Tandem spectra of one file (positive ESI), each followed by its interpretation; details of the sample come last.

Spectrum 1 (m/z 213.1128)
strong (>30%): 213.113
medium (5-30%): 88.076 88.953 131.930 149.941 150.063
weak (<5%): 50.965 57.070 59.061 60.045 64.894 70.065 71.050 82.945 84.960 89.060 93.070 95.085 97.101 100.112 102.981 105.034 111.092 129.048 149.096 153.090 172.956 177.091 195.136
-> Losses from the precursor: 2 H2O to 177.091, CH2O2 + H2O to 149.096. Small ions: 111.092 C6H11N2+, 97.101 C7H13+, 95.085 C7H11+, 93.070 C7H9+, 89.060 C4H9O2+, 88.076 C4H10NO+, 71.050 C4H7O+, 70.065 C4H8N+, 60.045 C2H6NO+, 59.061 C2H7N2+, 57.070 C4H9+. No confident formula. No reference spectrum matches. Elutes at 265 s.

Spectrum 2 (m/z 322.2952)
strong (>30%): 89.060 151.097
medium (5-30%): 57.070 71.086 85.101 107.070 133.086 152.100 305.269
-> Likely 2-[2-(2-undecoxyethoxy)ethoxy]ethanol, CCCCCCCCCCCOCCOCCOCCO or a close isomer (C17H36O4, [M+NH4]+). Elutes at 266 s.
Candidates for C17H36O4 [M+NH4]+, with the chance of each: 72% 2-[2-(2-undecoxyethoxy)ethoxy]ethanol, CCCCCCCCCCCOCCOCCOCCO | 28% not listed
Peaks: 305.269 C17H37O4+ (loss of NH3) | 151.097 C6H15O4+ | 107.070 C4H11O3+ | 85.101 C6H13+ | 71.086 C5H11+ | 57.070 C4H9+

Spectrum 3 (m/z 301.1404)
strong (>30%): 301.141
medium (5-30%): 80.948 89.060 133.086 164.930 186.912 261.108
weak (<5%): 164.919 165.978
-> Tentative composition C16H22NaO4+. A better scan would help confirm this. Elutes at 266 s.

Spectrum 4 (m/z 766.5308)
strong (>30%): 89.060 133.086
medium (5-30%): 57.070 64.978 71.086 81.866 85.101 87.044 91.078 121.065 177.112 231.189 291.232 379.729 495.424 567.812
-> Tentatively CCCCCCCCCc1ccc(OCCOCCOCCOCCOCCOCCOCCOCCOCCOCCOCCOCCO)cc1 or a related isomer (C39H72O13, [M+NH4]+). Elutes at 267 s.
Candidates for C39H72O13 [M+NH4]+, with the chance of each: 34% CCCCCCCCCc1ccc(OCCOCCOCCOCCOCCOCCOCCOCCOCCOCCOCCOCCO)cc1 | 10% CCCCCCC(C)(C)c1ccc(OCCOCCOCCOCCOCCOCCOCCOCCOCCOCCOCCOCCO)cc1 | 6% CCC(C)CCC(CC)c1ccc(OCCOCCOCCOCCOCCOCCOCCOCCOCCOCCOCCOCCO)cc1 | 3% CCCCC(CCCC)c1ccc(OCCOCCOCCOCCOCCOCCOCCOCCOCCOCCOCCOCCO)cc1 | 47% not listed
Peaks: 291.232 C19H31O2+ | 177.112 C8H17O4+ | 133.086 C6H13O3+ | 121.065 C8H9O+ | 89.060 C4H9O2+ | 87.044 C4H7O2+ | 85.101 C6H13+ | 71.086 C5H11+ | 57.070 C4H9+

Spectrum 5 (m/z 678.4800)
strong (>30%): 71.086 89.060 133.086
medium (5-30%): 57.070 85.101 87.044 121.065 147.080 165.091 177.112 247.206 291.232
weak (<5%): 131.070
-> Tentatively CC(C)CCCCCCc1ccc(OCCOCCOCCOCCOCCOCCOCCOCCOCCOCCO)cc1 or a related isomer (C35H64O11, [M+NH4]+). Elutes at 268 s.
Candidates for C35H64O11 [M+NH4]+, with the chance of each: 29% CCCCCCCCCc1ccc(OCCOCCOCCOCCOCCOCCOCCOCCOCCOCCO)cc1 | 14% CCCCCCC(C)(C)c1ccc(OCCOCCOCCOCCOCCOCCOCCOCCOCCOCCO)cc1 | 6% CC(C)C(C)CC(C)(C)c1ccc(OCCOCCOCCOCCOCCOCCOCCOCCOCCOCCO)cc1 | 3% CC(C)CCCCCCc1ccc(OCCOCCOCCOCCOCCOCCOCCOCCOCCOCCO)cc1 | 48% not listed
Peaks: 291.232 C19H31O2+ | 247.206 C17H27O+ | 177.112 C8H17O4+ | 165.091 C10H13O2+ | 147.080 C10H11O+ | 133.086 C6H13O3+ | 131.070 C6H11O3+ | 121.065 C8H9O+ | 89.060 C4H9O2+ | 87.044 C4H7O2+ | 85.101 C6H13+ | 71.086 C5H11+ | 57.070 C4H9+

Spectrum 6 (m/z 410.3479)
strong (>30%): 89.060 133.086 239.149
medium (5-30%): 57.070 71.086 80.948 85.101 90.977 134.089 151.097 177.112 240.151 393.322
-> Tentatively 2-[2-[2-[2-(2-undecoxyethoxy)ethoxy]ethoxy]ethoxy]ethanol, CCCCCCCCCCCOCCOCCOCCOCCOCCO or a related isomer (C21H44O6, [M+NH4]+). Elutes at 267 s.
Candidates for C21H44O6 [M+NH4]+, with the chance of each: 64% 2-[2-[2-[2-(2-undecoxyethoxy)ethoxy]ethoxy]ethoxy]ethanol, CCCCCCCCCCCOCCOCCOCCOCCOCCO | 5% CC(C)CCCCCCCCOCCOCCOCCOCCOCCO | 31% not listed
Peaks: 393.322 C21H45O6+ (loss of NH3) | 239.149 C10H23O6+ | 151.097 C6H15O4+ | 85.101 C6H13+ | 71.086 C5H11+ | 57.070 C4H9+

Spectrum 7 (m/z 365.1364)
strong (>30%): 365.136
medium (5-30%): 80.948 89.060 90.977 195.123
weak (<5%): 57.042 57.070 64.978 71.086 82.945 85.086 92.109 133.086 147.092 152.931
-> Tentative composition C20H22NaO5+. A better scan would help confirm this. Elutes at 269 s.

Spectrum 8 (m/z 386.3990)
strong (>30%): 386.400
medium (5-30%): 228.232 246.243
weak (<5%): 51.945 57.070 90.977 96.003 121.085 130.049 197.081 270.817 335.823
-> Tentative composition C24H52NO2+. Elutes at 264 s.
Candidates for C24H52NO2 [M]+, with the chance of each: 33% didecyl-bis(2-hydroxyethyl)azanium, CCCCCCCCCC[N+](CCO)(CCO)CCCCCCCCCC | 4% didecyl-(2,3-dihydroxypropyl)-methylazanium, CCCCCCCCCC[N+](C)(CCCCCCCCCC)CC(O)CO | 63% not listed
Peaks: 386.400 C24H52NO2+ precursor | 246.243 C14H32NO2+ | 228.232 C14H30NO+ | 57.070 C4H9+

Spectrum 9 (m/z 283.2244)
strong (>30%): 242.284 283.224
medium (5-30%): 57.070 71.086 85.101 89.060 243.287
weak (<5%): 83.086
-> Small ions: 89.060 C4H9O2+, 85.101 C6H13+, 71.086 C5H11+, 57.070 C4H9+. No confident formula. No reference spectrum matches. Elutes at 267 s.

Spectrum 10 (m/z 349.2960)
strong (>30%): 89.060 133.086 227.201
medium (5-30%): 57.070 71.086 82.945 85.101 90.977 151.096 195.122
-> Tentatively 2-[2-[2-(2-undecoxyethoxy)ethoxy]ethoxy]ethanol, CCCCCCCCCCCOCCOCCOCCOCCO or a related isomer (C19H40O5, [M+H]+). Likely class: Organooxygen compounds. Elutes at 266 s.
Candidates for C19H40O5 [M+H]+, with the chance of each: 70% 2-[2-[2-(2-undecoxyethoxy)ethoxy]ethoxy]ethanol, CCCCCCCCCCCOCCOCCOCCOCCO | 30% not listed
Peaks: 195.122 C8H19O5+ | 151.096 C6H15O4+ | 85.101 C6H13+ | 71.086 C5H11+ | 57.070 C4H9+

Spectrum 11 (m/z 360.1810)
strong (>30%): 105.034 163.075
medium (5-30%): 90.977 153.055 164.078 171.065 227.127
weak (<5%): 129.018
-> Tentative composition C20H26NO5+. Elutes at 265 s.
Peaks: 227.127 C12H19O4+ | 171.065 C8H11O4+ | 163.075 C10H11O2+ | 153.055 C8H9O3+ | 129.018 C5H5O4+ | 105.034 C7H5O+

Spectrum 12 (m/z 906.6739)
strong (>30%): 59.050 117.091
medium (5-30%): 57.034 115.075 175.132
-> [M+NH4]+ of C45H92O16, probably CC(O)COC(C)COC(C)COC(C)COC(C)COC(C)COC(C)COC(C)COC(C)COC(C)COC(C)COC(C)COC(C)COC(C)COC(C)CO. Elutes at 265 s.
Candidates for C45H92O16 [M+NH4]+, with the chance of each: 78% CC(O)COC(C)COC(C)COC(C)COC(C)COC(C)COC(C)COC(C)COC(C)COC(C)COC(C)COC(C)COC(C)COC(C)COC(C)CO | 22% not listed
Peaks: 175.132 C9H19O3+ | 117.091 C6H13O2+ | 115.075 C6H11O2+ | 59.050 C3H7O+ | 57.034 C3H5O+

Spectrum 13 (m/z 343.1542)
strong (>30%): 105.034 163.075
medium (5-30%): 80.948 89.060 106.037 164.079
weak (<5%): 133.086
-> [M+H]+ of C20H22O5; best candidate, uncertain: Di(propylene glycol) dibenzoate, CC(COCC(C)OC(=O)c1ccccc1)OC(=O)c1ccccc1. Elutes at 268 s.
Candidates for C20H22O5 [M+H]+, with the chance of each: 61% Di(propylene glycol) dibenzoate, CC(COCC(C)OC(=O)c1ccccc1)OC(=O)c1ccccc1 | 11% 2-(2-benzoyloxypropoxy)propyl benzoate, CC(COC(=O)c1ccccc1)OCC(C)OC(=O)c1ccccc1 | 10% 3-(3-benzoyloxypropoxy)propyl benzoate, O=C(OCCCOCCCOC(=O)c1ccccc1)c1ccccc1 | 9% 2-(1-benzoyloxypropan-2-yloxy)propyl benzoate, CC(COC(=O)c1ccccc1)OC(C)COC(=O)c1ccccc1 | 9% not listed
Peaks: 163.075 C10H11O2+ | 105.034 C7H5O+

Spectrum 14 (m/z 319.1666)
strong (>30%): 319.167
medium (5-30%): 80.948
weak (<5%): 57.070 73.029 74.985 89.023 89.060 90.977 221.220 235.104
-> Small ions: 89.060 C4H9O2+, 89.023 C3H5O3+, 73.029 C3H5O2+, 57.070 C4H9+. No confident formula. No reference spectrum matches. Elutes at 269 s.

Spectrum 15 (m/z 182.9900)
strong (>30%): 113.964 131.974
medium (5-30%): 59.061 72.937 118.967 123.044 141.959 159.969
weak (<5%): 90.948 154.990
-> Likely inorganic or metal-containing ion. A better scan would help confirm this. Elutes at 263 s.

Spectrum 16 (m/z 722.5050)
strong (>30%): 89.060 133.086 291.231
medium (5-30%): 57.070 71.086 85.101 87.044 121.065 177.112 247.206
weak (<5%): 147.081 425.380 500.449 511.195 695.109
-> Tentatively CCCCCCCCCc1ccc(OCCOCCOCCOCCOCCOCCOCCOCCOCCOCCOCCO)cc1 or a related isomer (C37H68O12, [M+NH4]+). Elutes at 267 s.
Candidates for C37H68O12 [M+NH4]+, with the chance of each: 37% CCCCCCCCCc1ccc(OCCOCCOCCOCCOCCOCCOCCOCCOCCOCCOCCO)cc1 | 11% CCCCCCC(C)(C)c1ccc(OCCOCCOCCOCCOCCOCCOCCOCCOCCOCCOCCO)cc1 | 6% CCC(C)CCC(CC)c1ccc(OCCOCCOCCOCCOCCOCCOCCOCCOCCOCCOCCO)cc1 | 46% not listed
Peaks: 291.231 C19H31O2+ | 247.206 C17H27O+ | 177.112 C8H17O4+ | 147.081 C10H11O+ | 133.086 C6H13O3+ | 121.065 C8H9O+ | 89.060 C4H9O2+ | 87.044 C4H7O2+ | 85.101 C6H13+ | 71.086 C5H11+ | 57.070 C4H9+

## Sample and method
MS platform: Q Exactive
Sample: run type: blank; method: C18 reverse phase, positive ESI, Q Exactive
